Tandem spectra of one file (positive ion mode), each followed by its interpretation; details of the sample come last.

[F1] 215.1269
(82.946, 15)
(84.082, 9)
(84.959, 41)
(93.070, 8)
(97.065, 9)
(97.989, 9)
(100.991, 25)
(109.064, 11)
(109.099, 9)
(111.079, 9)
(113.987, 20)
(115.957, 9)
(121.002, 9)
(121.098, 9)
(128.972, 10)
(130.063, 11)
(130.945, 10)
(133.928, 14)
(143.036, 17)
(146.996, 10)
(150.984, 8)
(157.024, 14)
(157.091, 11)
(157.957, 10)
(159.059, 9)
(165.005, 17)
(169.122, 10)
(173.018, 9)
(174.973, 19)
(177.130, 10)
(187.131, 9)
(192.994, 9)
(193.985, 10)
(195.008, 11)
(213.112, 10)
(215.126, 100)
Losses from the precursor: CO to 187.131, CH2O2 to 169.122. By mass alone: 93.070 C7H9+. tR 3.4 min.

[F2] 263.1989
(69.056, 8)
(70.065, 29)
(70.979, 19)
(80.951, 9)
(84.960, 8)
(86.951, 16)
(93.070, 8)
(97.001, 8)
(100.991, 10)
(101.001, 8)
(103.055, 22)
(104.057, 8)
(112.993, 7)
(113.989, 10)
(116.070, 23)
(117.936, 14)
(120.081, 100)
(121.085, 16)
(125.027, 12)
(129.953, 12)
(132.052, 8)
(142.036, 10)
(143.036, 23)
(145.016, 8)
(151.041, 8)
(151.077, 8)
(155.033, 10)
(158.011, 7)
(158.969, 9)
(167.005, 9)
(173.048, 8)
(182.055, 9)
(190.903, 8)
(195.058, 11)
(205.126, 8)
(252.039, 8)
By mass alone: 93.070 C7H9+, 70.065 C4H8N+. Possible markers: 70.065 (proline immonium). tR 3.4 min.

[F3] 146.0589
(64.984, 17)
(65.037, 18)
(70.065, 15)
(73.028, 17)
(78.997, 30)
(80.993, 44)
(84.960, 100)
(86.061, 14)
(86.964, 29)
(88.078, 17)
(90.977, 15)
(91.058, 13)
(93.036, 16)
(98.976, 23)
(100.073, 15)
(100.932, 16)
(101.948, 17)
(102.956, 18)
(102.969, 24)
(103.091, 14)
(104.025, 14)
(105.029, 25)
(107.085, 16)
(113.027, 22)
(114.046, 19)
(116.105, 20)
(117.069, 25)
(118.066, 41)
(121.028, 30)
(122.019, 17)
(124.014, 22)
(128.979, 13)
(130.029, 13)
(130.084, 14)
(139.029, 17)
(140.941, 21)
By mass alone: 118.066 C8H8N+, 73.028 C3H5O2+, 70.065 C4H8N+. Possible markers: 70.065 (proline immonium). tR 3.5 min.

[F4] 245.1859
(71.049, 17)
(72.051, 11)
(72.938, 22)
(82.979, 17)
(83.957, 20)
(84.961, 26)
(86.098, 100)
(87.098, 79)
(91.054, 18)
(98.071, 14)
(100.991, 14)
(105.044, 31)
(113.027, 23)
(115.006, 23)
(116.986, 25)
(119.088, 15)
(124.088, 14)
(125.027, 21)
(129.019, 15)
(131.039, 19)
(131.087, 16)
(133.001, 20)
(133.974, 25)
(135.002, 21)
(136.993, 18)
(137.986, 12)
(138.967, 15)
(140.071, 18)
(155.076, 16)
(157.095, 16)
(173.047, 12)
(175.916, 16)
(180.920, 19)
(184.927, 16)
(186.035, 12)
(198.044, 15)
Unassigned. tR 3.5 min.

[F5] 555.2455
(70.065, 60) C4H8N+
(80.947, 22)
(101.071, 14) C4H9N2O+
(120.081, 50) C8H10N+
(130.052, 14) C8H6N2+•
(132.102, 22) C6H14NO2+
(135.003, 14) C2H3N2O5+
(136.076, 43) C8H10NO+
(137.078, 14)
(147.077, 68) C5H11N2O3+
(209.130, 16)
(227.032, 19)
(229.098, 31) C13H13N2O2+
(239.908, 14)
(241.975, 26)
(244.131, 49)
(245.113, 100) C10H17N2O5+
(246.103, 16) C16H12N3+
(246.120, 40)
(278.182, 16)
(283.148, 14)
(286.994, 14)
(304.864, 15)
(306.172, 14) C20H22N2O+•
(308.971, 17)
(335.203, 15)
(338.856, 14)
(361.180, 15) C24H25O3+
(369.992, 15)
(380.033, 15)
(394.450, 15)
(405.413, 15)
(410.439, 15)
(414.068, 18)
(456.144, 14)
(485.301, 16)
Best ion formula, uncertain: C28H35N4O8+. tR 3.5 min.
Chance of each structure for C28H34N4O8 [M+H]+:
NC(Cc1ccccc1)C(=O)NC(Cc1ccc(O)cc1)C(=O)N1CCCC1C(=O)NC(CCC(=O)O)C(=O)O (in silico) 11%
something else 89%

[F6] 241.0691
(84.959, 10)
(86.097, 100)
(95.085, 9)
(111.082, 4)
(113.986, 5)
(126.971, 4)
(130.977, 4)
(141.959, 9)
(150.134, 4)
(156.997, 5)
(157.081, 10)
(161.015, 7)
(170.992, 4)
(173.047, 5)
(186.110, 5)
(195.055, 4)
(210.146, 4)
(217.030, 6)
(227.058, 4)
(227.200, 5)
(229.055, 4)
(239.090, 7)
By mass alone: 95.085 C7H11+. tR 3.5 min.

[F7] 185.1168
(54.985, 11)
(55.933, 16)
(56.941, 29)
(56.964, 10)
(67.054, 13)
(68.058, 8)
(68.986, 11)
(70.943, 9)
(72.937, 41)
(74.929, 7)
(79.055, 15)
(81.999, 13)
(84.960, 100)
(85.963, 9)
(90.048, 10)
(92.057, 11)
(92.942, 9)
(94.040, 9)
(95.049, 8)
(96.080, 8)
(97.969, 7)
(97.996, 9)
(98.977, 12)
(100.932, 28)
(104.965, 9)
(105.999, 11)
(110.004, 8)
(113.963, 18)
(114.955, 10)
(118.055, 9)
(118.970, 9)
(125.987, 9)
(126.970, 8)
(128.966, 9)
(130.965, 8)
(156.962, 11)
Best ion formula, uncertain: C10H17O3+. Much of the strong signal is not assigned to this ion. tR 3.6 min.

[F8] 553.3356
(70.065, 27) C4H8N+
(72.079, 11)
(87.099, 10)
(102.052, 5)
(129.056, 7)
(135.000, 7)
(147.077, 20) C5H11N2O3+
(165.138, 5) C10H17N2+
(183.148, 24) C10H19N2O+
(185.074, 6)
(211.143, 44) C11H19N2O2+
(212.153, 8)
(226.170, 7)
(227.102, 14) C10H15N2O4+
(244.129, 100) C10H18N3O4+
(245.117, 11) C15H17O3+
(246.133, 5)
(254.163, 5)
(310.209, 5) C11H28N5O5+
(316.085, 5)
(330.138, 5) C12H20N5O6+
(342.153, 5)
(349.071, 5)
(382.010, 7)
(386.923, 5)
(391.827, 5)
(398.198, 5) C23H28NO5+
(401.664, 6)
(407.264, 5) C21H35N4O4+
(415.056, 6)
(431.734, 6)
(432.655, 6)
(444.936, 5)
(466.163, 5)
(511.459, 8)
(527.313, 6)
Best ion formula, uncertain: C26H45N6O7+. tR 3.6 min.
Chance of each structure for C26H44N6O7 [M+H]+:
CC(C)CC(N)C(=O)N1CCCC1C(=O)NC(C(=O)N1CCCC1C(=O)NC(CCC(N)=O)C(=O)O)C(C)C 21%
something else 79%

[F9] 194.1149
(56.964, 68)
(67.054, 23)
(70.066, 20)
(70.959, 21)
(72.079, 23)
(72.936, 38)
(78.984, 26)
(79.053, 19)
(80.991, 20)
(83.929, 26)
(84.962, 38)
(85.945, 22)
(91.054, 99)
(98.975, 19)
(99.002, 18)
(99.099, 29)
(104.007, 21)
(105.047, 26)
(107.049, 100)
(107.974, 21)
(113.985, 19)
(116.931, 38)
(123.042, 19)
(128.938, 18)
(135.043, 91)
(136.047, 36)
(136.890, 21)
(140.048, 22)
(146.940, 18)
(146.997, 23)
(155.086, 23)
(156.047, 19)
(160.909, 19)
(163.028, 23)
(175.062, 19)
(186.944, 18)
By mass alone: 70.066 C4H8N+, 67.054 C5H7+. Possible markers: 70.066 (proline immonium). tR 3.6 min.

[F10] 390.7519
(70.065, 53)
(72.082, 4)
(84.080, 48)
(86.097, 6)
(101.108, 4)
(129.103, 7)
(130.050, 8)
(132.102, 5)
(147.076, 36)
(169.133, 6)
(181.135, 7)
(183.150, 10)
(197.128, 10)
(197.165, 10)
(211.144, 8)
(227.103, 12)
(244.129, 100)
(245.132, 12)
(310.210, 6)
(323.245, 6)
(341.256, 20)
By mass alone: 147.076 C5H11N2O3+, 130.050 C5H8NO3+, 129.103 C6H13N2O+, 86.097 C5H12N+, 84.080 C5H10N+, 70.065 C4H8N+. Possible markers: 84.080 (lysine or pipecolate immonium), 70.065 (proline immonium). tR 3.7 min.

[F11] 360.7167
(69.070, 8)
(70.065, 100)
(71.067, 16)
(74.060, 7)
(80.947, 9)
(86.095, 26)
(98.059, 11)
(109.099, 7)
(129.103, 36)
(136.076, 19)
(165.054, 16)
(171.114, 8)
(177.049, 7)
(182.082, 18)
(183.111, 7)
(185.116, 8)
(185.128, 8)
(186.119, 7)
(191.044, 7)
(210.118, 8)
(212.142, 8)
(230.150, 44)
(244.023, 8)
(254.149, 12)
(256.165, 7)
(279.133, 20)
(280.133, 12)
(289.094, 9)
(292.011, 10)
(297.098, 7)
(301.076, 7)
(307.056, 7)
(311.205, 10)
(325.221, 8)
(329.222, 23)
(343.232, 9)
By mass alone: 86.095 C5H12N+, 74.060 C3H8NO+, 70.065 C4H8N+, 69.070 C5H9+. Possible markers: 86.095 (leucine or isoleucine immonium), 70.065 (proline immonium). tR 3.8 min.

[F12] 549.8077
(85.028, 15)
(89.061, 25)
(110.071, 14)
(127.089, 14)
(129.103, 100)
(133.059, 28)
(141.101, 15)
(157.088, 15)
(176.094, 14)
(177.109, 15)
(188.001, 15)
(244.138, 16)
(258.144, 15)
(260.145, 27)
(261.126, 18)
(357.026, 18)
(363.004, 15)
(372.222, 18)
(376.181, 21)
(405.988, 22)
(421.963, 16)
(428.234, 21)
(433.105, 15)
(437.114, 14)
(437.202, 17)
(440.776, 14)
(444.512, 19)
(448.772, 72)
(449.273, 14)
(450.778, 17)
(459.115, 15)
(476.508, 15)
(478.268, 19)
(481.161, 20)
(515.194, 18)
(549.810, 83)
By mass alone: 129.103 C6H13N2O+, 85.028 C4H5O2+. tR 3.8 min.

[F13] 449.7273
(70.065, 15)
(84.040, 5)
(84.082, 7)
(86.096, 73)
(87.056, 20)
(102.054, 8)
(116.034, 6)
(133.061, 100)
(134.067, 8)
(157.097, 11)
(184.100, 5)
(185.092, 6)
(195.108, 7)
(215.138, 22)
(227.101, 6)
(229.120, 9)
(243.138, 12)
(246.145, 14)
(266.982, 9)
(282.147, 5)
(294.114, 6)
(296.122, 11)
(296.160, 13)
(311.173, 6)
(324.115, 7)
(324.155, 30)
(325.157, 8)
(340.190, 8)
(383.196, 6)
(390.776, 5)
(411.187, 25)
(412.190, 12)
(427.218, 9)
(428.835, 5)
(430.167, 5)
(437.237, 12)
By mass alone: 116.034 C4H6NO3+, 102.054 C4H8NO2+, 87.056 C3H7N2O+, 86.096 C5H12N+, 84.082 C5H10N+, 70.065 C4H8N+. Possible markers: 86.096 (leucine or isoleucine immonium), 70.065 (proline immonium). tR 3.8 min.

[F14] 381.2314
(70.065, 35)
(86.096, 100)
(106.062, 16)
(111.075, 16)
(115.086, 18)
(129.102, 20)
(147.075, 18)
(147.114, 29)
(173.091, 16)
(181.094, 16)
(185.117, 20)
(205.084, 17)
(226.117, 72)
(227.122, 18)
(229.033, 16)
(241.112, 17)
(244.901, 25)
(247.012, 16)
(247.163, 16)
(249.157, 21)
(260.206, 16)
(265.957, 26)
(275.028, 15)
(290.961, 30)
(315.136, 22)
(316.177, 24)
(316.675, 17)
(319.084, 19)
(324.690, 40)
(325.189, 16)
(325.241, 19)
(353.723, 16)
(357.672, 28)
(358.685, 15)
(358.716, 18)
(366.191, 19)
By mass alone: 115.086 C5H11N2O+, 86.096 C5H12N+, 70.065 C4H8N+. Possible markers: 86.096 (leucine or isoleucine immonium), 70.065 (proline immonium). tR 3.8 min.

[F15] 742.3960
(70.065, 16) C4H8N+
(80.947, 14)
(135.002, 9)
(156.083, 9)
(169.133, 35) C9H17N2O+
(197.130, 11)
(247.124, 17) C17H15N2+
(254.150, 10) C12H20N3O3+
(256.127, 14)
(284.124, 80)
(303.093, 8)
(355.192, 10)
(356.205, 16)
(360.211, 11)
(369.212, 13)
(383.192, 97)
(384.191, 24)
(397.206, 76)
(398.212, 17)
(399.227, 14)
(468.284, 33)
(469.281, 12)
(479.236, 9)
(496.278, 100)
(497.275, 32) C26H41O9+
(550.492, 9)
(567.345, 19) C26H51N2O11+
(576.302, 12)
(595.351, 15)
(596.349, 9) C25H50N5O11+
(597.354, 9)
(643.332, 50)
(644.328, 12)
(645.331, 10) C29H49N4O12+
(724.376, 10)
(742.401, 67) precursor
Tentatively CCC(C)C(NC(=O)C(CCC(=O)O)NC(=O)CNC(=O)C1CCCN1C(=O)C(N)C(C)C)C(=O)NC(C(=O)NC(CCC(=O)O)C(=O)O)C(C)C or a related isomer (C33H55N7O12, [M+H]+). tR 3.9 min.
Chance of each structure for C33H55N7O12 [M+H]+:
CCC(C)C(NC(=O)C(CCC(=O)O)NC(=O)CNC(=O)C1CCCN1C(=O)C(N)C(C)C)C(=O)NC(C(=O)NC(CCC(=O)O)C(=O)O)C(C)C 59%
CC(C)CC(NC(=O)C(CCC(=O)O)NC(=O)CNC(=O)C1CCCN1C(=O)C(N)C(C)C)C(=O)NC(C(=O)NC(CCC(=O)O)C(=O)O)C(C)C (in silico) 3%
something else 38%

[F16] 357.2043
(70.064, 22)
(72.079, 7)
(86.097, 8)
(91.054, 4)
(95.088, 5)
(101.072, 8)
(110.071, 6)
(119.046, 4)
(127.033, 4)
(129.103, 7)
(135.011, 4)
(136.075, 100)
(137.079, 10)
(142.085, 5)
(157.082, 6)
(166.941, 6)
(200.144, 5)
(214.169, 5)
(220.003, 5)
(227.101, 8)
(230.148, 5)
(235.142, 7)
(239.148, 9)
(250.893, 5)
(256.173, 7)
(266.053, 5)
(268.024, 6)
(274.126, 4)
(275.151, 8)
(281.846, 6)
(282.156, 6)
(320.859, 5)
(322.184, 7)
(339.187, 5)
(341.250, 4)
By mass alone: 129.103 C6H13N2O+, 101.072 C4H9N2O+, 86.097 C5H12N+. tR 3.9 min.

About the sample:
Source: Pseudomonas psychrophila
Medium: 10% cheese curd agar
Extract: acetonitrile
Strain: JB418
Method: Bruker Impact II qTOF, 100% methanol
Dataset: 20200311 Pseudomonas psychrophila sp JB418 MS2
Keywords: Pseudomonas psychrophila
MassIVE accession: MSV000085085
